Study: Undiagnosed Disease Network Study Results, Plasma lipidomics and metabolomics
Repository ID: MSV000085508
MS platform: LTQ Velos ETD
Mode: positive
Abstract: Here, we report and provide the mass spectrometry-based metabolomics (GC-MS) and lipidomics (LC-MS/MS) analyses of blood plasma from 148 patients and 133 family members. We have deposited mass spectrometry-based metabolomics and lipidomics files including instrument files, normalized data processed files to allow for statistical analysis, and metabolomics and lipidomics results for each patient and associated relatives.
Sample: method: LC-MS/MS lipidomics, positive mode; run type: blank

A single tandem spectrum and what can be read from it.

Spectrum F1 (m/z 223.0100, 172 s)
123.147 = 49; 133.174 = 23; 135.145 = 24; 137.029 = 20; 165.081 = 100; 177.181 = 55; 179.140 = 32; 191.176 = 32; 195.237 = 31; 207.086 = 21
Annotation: Unknown.
